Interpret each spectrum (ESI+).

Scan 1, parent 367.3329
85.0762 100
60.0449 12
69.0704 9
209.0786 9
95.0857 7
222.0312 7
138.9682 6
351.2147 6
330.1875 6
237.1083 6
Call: Fragments with one fitting formula: 95.0857 C7H11+, 85.0762 C4H9N2+, 69.0704 C5H9+, 60.0449 C2H6NO+. Tentative formulas, best first: C22H43N2O2+ (score 0.32, explains 38%). Elutes at 6.9 min.

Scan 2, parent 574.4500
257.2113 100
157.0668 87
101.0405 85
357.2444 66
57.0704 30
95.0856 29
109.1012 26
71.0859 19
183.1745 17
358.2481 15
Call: Fragments with one fitting formula: 109.1012 C8H13+, 95.0856 C7H11+, 71.0859 C5H11+, 57.0704 C4H9+. Elutes at 5.1 min.

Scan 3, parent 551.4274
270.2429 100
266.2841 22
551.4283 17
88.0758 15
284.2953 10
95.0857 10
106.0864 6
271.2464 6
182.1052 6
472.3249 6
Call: Fragments with one fitting formula: 106.0864 C4H12NO2+, 95.0857 C7H11+, 88.0758 C4H10NO+. Tentative formulas, best first: C28H59N2O8+ (score 0.14, explains 61%). Elutes at 7.3 min.

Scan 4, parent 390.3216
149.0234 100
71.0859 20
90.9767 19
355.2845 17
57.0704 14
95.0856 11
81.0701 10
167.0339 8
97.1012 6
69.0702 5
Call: Ion C21H44NO5+, likely [M+NH4]+ of C21H40O5; structure open. Elutes at 5.6 min.

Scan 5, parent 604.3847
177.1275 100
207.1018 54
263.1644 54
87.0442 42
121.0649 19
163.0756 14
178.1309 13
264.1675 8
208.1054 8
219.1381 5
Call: [M+NH4]+ of C34H50O8, probably Cc1cc(CCC(=O)OCCOCCOCCOC(=O)CCc2cc(C)c(O)c(C(C)(C)C)c2)cc(C(C)(C)C)c1O. Elutes at 7.3 min.
Annotated peaks: 87.0442 C4H7O2+; 121.0649 C8H9O+; 163.0756 C10H11O2+; 177.1275 C12H17O+ (*Cc1cc(C)c(O)c(C(C)(C)C)c1); 207.1018 C12H15O3+; 219.1381 C14H19O2+ (*C(=O)CCc1cc(C)c(O)c(C(C)(C)C)c1); 263.1644 C16H23O3+ (*CCOC(=O)CCc1cc(C)c(O)c(C(C)(C)C)c1)
Candidates for C34H50O8 [M+NH4]+, with the chance of each: Cc1cc(CCC(=O)OCCOCCOCCOC(=O)CCc2cc(C)c(O)c(C(C)(C)C)c2)cc(C(C)(C)C)c1O (0.85); something else (0.15)

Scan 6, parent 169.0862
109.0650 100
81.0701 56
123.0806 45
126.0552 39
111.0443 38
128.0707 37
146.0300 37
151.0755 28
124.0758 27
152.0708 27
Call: The ion is C9H13O3+. A better scan would help confirm this. Elutes at 0.5 min.
Annotated peaks: 81.0701 C6H9+ (loss of C3H4O3); 109.0650 C7H9O+ (loss of C2H4O2); 111.0443 C6H7O2+ (loss of C3H6O); 123.0806 C8H11O+ (loss of CH2O2); 151.0755 C9H11O2+ (loss of H2O)
Candidates for C9H12O3 [M+H]+, with the chance of each: methylhexahydrophthalic anhydride, CC12CCCCC1C(=O)OC2=O (0.13); 5-methyl-3a,4,5,6,7,7a-hexahydro-2-benzofuran-1,3-dione, CC1CCC2C(=O)OC(=O)C2C1 (0.06); something else (0.81)

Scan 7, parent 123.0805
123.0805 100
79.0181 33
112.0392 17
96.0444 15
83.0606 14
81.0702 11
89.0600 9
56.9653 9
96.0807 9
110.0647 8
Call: Ion C8H11O+, likely [M+H]+ of C8H10O; structure open. Elutes at 4.1 min.

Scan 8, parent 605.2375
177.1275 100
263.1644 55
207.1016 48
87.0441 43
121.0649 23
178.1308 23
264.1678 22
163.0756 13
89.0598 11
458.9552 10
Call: Ion C33H34N4NaO6+, likely [M+Na]+ of C33H34N4O6; structure open. This ion alone may not settle the call. Elutes at 4.1 min.
Annotated peaks: 87.0441 C4H7O2+; 121.0649 C8H9O+; 163.0756 C10H11O2+; 177.1275 C12H17O+; 207.1016 C12H15O3+; 263.1644 C16H23O3+

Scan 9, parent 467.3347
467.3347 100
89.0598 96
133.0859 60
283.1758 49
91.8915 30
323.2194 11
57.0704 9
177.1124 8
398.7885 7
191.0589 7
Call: Fragments with one fitting formula: 133.0859 C6H13O3+, 89.0598 C4H9O2+. Elutes at 6.8 min.

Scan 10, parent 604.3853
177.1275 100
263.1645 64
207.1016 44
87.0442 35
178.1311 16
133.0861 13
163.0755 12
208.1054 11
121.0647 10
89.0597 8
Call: [M+NH4]+ of C34H50O8, probably Cc1cc(CCC(=O)OCCOCCOCCOC(=O)CCc2cc(C)c(O)c(C(C)(C)C)c2)cc(C(C)(C)C)c1O. Likely class: Benzene and substituted derivatives. Elutes at 4.0 min.
Annotated peaks: 87.0442 C4H7O2+; 121.0647 C8H9O+; 163.0755 C10H11O2+; 177.1275 C12H17O+ (*Cc1cc(C)c(O)c(C(C)(C)C)c1); 207.1016 C12H15O3+; 263.1645 C16H23O3+ (*CCOC(=O)CCc1cc(C)c(O)c(C(C)(C)C)c1)
Candidates for C34H50O8 [M+NH4]+, with the chance of each: Cc1cc(CCC(=O)OCCOCCOCCOC(=O)CCc2cc(C)c(O)c(C(C)(C)C)c2)cc(C(C)(C)C)c1O (0.84); something else (0.16)

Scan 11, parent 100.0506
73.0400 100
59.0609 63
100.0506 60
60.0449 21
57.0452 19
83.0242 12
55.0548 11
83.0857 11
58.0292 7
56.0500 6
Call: Ion C3H6N3O+, likely [M+H]+ of C3H5N3O; structure open. A better scan would help confirm this. Elutes at 4.0 min.
Annotated peaks: 57.0452 C2H5N2+ (loss of HNCO); 58.0292 C2H4NO+ (loss of CH2N2); 60.0449 C2H6NO+ (loss of CN2); 73.0400 C2H5N2O+ (loss of HCN); 83.0242 C3H3N2O+ (loss of NH3); 100.0506 C3H6N3O+ (precursor)
Candidates for C3H5N3O [M+H]+, with the chance of each: cyanomethylurea, N#CCNC(N)=O (0.16); 5-amino-1H-imidazol-4-ol, Nc1[nH]cnc1O (0.06); N=C1OC(=N)C1N (in silico) (0.06); 4-amino-1,3-dihydroimidazol-2-one, Nc1c[nH]c(=O)[nH]1 (0.05); 2,5-dihydro-1H-1,3,5-triazin-6-one, O=C1NC=NCN1 (0.04); something else (0.63)

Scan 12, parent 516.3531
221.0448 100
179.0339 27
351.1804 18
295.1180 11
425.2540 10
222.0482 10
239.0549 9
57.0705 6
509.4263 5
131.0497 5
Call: Ion C27H50NO8+, likely [M+NH4]+ of C27H46O8; structure open. Elutes at 6.8 min.
Annotated peaks: 57.0705 C4H9+; 131.0497 C9H7O+; 179.0339 C9H7O4+; 221.0448 C11H9O5+; 239.0549 C11H11O6+

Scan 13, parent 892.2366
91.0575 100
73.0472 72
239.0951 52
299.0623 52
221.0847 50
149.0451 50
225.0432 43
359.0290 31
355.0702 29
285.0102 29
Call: Reads as siloxane background ion. Elutes at 7.7 min.

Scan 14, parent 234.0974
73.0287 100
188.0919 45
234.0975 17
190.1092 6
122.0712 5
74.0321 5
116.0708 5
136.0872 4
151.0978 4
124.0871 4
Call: Ion C9H16NO6+, likely [M+H]+ of C9H15NO6; structure open. A better scan would help confirm this. Elutes at 7.5 min.
Annotated peaks: 73.0287 C3H5O2+; 116.0708 C5H10NO2+; 188.0919 C8H14NO4+ (loss of CH2O2); 234.0975 C9H16NO6+ (precursor)
Candidates for C9H15NO6 [M+H]+, with the chance of each: 2-[bis(2-formyloxyethyl)amino]ethyl formate, O=COCCN(CCOC=O)CCOC=O (0.41); 3-[bis(2-formyloxyethyl)amino]propanoic acid, O=COCCN(CCOC=O)CCC(=O)O (0.04); something else (0.55)

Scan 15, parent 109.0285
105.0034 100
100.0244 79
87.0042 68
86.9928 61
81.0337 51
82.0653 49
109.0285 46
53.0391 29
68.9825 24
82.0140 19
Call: The ion is C6H5O2+. Some main peaks are unassigned, so the spectrum may be mixed. Elutes at 0.4 min.

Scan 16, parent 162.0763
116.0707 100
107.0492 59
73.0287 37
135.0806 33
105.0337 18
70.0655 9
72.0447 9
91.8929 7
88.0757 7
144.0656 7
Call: Ion C6H12NO4+, likely [M+H]+ of C6H11NO4; structure open. A better scan would help confirm this. Elutes at 3.8 min.
Annotated peaks: 70.0655 C4H8N+ (loss of C2H4O4); 72.0447 C3H6NO+ (loss of C3H6O3); 73.0287 C3H5O2+ (loss of C3H7NO2); 88.0757 C4H10NO+ (loss of C2H2O3); 116.0707 C5H10NO2+ (loss of CH2O2); 144.0656 C6H10NO3+ (loss of H2O)

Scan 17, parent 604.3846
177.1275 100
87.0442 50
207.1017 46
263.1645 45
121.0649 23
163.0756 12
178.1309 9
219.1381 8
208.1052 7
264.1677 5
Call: [M+NH4]+ of C34H50O8, probably Cc1cc(CCC(=O)OCCOCCOCCOC(=O)CCc2cc(C)c(O)c(C(C)(C)C)c2)cc(C(C)(C)C)c1O. Elutes at 6.4 min.
Annotated peaks: 87.0442 C4H7O2+; 121.0649 C8H9O+; 163.0756 C10H11O2+; 177.1275 C12H17O+ (*Cc1cc(C)c(O)c(C(C)(C)C)c1); 207.1017 C12H15O3+; 219.1381 C14H19O2+ (*C(=O)CCc1cc(C)c(O)c(C(C)(C)C)c1); 263.1645 C16H23O3+ (*CCOC(=O)CCc1cc(C)c(O)c(C(C)(C)C)c1)
Candidates for C34H50O8 [M+NH4]+, with the chance of each: Cc1cc(CCC(=O)OCCOCCOCCOC(=O)CCc2cc(C)c(O)c(C(C)(C)C)c2)cc(C(C)(C)C)c1O (0.85); something else (0.15)

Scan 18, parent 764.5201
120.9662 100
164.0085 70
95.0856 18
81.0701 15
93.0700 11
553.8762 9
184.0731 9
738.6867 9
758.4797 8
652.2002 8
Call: Ion formula probably C41H76NNaO8P+. Likely class: Glycerophospholipids. Elutes at 6.2 min.
Annotated peaks: 81.0701 C6H9+; 93.0700 C7H9+; 95.0856 C7H11+; 164.0085 C2H8NNaO4P+

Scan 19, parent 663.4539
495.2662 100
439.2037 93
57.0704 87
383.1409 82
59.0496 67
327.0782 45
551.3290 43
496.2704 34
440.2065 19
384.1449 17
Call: Tentatively Tris(2,4-di-tert-butylphenyl)phosphate, CC(C)(C)c1ccc(OP(=O)(Oc2ccc(C(C)(C)C)cc2C(C)(C)C)Oc2ccc(C(C)(C)C)cc2C(C)(C)C)c(C(C)(C)C)c1 or a related isomer (C42H63O4P, [M+H]+). Elutes at 6.9 min.
Annotated peaks: 57.0704 C4H9+; 59.0496 C3H7O+; 327.0782 C18H16O4P+; 383.1409 C22H24O4P+; 439.2037 C26H32O4P+; 495.2662 C30H40O4P+; 551.3290 C34H48O4P+
Candidates for C42H63O4P [M+H]+, with the chance of each: Tris(2,4-di-tert-butylphenyl)phosphate, CC(C)(C)c1ccc(OP(=O)(Oc2ccc(C(C)(C)C)cc2C(C)(C)C)Oc2ccc(C(C)(C)C)cc2C(C)(C)C)c(C(C)(C)C)c1 (0.43); something else (0.57)

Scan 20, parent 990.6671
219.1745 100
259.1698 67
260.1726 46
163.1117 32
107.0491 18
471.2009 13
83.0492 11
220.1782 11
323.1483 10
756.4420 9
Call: Ion formula probably C59H92NO11+. Elutes at 7.6 min.
Annotated peaks: 83.0492 C5H7O+; 107.0491 C7H7O+; 163.1117 C11H15O+; 219.1745 C15H23O+; 259.1698 C17H23O2+; 323.1483 C17H23O6+; 471.2009 C26H31O8+
Candidates for C59H88O11 [M+NH4]+, with the chance of each: CCC(=O)OCC(COC(=O)CCc1cc(C(C)(C)C)c(O)c(C(C)(C)C)c1)(COC(=O)CCc1cc(C(C)(C)C)c(O)c(C(C)(C)C)c1)COC(=O)CCc1cc(C(C)(C)C)c(O)c(C(C)(C)C)c1 (0.41); something else (0.59)

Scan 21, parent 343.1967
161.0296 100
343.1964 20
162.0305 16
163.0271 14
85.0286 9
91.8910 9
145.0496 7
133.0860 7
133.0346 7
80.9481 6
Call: Fragments with one fitting formula: 133.0860 C6H13O3+, 85.0286 C4H5O2+. Elutes at 5.1 min.

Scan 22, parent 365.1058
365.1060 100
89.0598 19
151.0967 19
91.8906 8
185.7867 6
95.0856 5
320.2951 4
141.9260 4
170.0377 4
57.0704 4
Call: Fragments with one fitting formula: 151.0967 C6H15O4+, 95.0856 C7H11+, 89.0598 C4H9O2+, 57.0704 C4H9+. Elutes at 7.1 min.

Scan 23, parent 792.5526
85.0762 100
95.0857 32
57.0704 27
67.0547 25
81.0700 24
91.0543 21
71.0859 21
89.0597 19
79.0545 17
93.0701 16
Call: The ion is C45H79NO8P+. A better scan would help confirm this. Elutes at 7.0 min.
Annotated peaks: 57.0704 C4H9+; 67.0547 C5H7+; 71.0859 C5H11+; 79.0545 C6H7+; 81.0700 C6H9+; 91.0543 C7H7+; 93.0701 C7H9+; 95.0857 C7H11+

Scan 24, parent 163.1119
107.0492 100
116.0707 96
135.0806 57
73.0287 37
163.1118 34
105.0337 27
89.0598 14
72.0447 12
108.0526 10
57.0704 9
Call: Ion formula probably C11H15O+. This spectrum alone may not be enough to confirm it. Elutes at 3.8 min.
Annotated peaks: 57.0704 C4H9+; 105.0337 C7H5O+ (loss of C4H10); 107.0492 C7H7O+ (loss of C4H8); 135.0806 C9H11O+ (loss of C2H4); 163.1118 C11H15O+ (precursor)
Candidates for C11H16O2 [M+H-H2O]+, with the chance of each: 1-(4-ethoxyphenyl)propan-1-ol, CCOc1ccc(C(O)CC)cc1 (0.13); something else (0.87)

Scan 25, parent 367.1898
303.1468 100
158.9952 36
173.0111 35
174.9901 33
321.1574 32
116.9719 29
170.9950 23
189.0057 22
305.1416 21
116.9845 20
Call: No annotation. Elutes at 6.3 min.

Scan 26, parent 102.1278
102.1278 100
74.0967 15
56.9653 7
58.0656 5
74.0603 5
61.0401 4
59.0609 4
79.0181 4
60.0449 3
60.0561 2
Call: [M+H]+ of C6H15N; best candidate, uncertain: Triethylamine, CCN(CC)CC. Elutes at 4.3 min.

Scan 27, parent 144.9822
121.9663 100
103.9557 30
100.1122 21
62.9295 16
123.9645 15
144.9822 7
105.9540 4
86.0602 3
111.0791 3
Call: Reads as inorganic or metal-containing ion. Elutes at 7.3 min.

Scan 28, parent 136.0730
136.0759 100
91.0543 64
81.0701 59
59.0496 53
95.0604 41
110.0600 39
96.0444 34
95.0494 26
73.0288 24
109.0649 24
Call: Fragments with one fitting formula: 95.0604 C5H7N2+, 81.0701 C6H9+, 59.0496 C3H7O+. Elutes at 0.9 min.

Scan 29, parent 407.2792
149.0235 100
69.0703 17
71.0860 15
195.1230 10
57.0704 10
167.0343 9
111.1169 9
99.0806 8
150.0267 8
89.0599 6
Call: Ion C24H39O5+, likely [M+H]+ of C24H38O5; structure open. Elutes at 6.2 min.
Annotated peaks: 57.0704 C4H9+; 69.0703 C5H9+; 71.0860 C5H11+; 99.0806 C6H11O+; 111.1169 C8H15+; 149.0235 C8H5O3+; 167.0343 C8H7O4+; 195.1230 C8H19O5+

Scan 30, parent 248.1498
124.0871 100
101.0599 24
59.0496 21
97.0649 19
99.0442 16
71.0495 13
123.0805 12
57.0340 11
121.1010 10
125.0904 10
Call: Ion C11H22NO5+, likely [M+NH4]+ of C11H18O5; structure open. A better scan would help confirm this. Elutes at 3.4 min.
Annotated peaks: 57.0340 C3H5O+; 59.0496 C3H7O+; 71.0495 C4H7O+; 97.0649 C6H9O+; 99.0442 C5H7O2+; 101.0599 C5H9O2+; 121.1010 C9H13+; 123.0805 C8H11O+

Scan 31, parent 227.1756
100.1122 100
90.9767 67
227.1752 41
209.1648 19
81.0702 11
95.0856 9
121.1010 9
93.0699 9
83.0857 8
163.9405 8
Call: Ion formula probably C12H23N2O2+. Elutes at 2.4 min.
Annotated peaks: 81.0702 C6H9+; 83.0857 C6H11+; 93.0699 C7H9+; 95.0856 C7H11+; 100.1122 C6H14N+; 121.1010 C9H13+; 209.1648 C12H21N2O+ (loss of H2O); 227.1752 C12H23N2O2+ (precursor)
Candidates for C12H22N2O2 [M+H]+, with the chance of each: 1,8-diazacyclotetradecane-2,7-dione, O=C1CCCCC(=O)NCCCCCCN1 (0.17); 3-(2-methylbutyl)-6-propan-2-ylpiperazine-2,5-dione, CCC(C)CC1NC(=O)C(C(C)C)NC1=O (0.04); 3-pentyl-6-propan-2-ylpiperazine-2,5-dione, CCCCCC1NC(=O)C(C(C)C)NC1=O (0.04); something else (0.75)

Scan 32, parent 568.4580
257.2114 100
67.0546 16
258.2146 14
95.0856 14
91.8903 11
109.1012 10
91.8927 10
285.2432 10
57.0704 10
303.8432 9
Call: Ion formula probably C33H62NO6+. Elutes at 7.7 min.
Annotated peaks: 57.0704 C4H9+; 67.0546 C5H7+; 95.0856 C7H11+; 109.1012 C8H13+; 257.2114 C15H29O3+; 285.2432 C17H33O3+

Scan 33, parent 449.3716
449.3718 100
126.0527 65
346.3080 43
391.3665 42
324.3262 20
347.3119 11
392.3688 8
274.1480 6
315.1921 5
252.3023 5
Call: Tentatively carboxymethyl-dimethyl-[3-(octadecanoylamino)propyl]azanium, CCCCCCCCCCCCCCCCCC(=O)NCCC[N+](C)(C)CC(=O)[O-] or a related isomer (C25H50N2O3, [M+Na]+). This ion alone may not settle the call. Elutes at 5.5 min.
Annotated peaks: 126.0527 C4H9NNaO2+; 324.3262 C21H42NO+; 346.3080 C21H41NNaO+; 391.3665 C23H48N2NaO+ (loss of C2H2O2); 449.3718 C25H50N2NaO3+ (precursor)

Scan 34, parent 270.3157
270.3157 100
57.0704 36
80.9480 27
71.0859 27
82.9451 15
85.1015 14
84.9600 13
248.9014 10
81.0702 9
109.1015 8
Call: The ion is C18H40N+. Elutes at 5.6 min.

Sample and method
Sample origin: Homo sapiens
MS platform: Q Exactive
Material: human milk
Tags: Human milk, Breastmilk
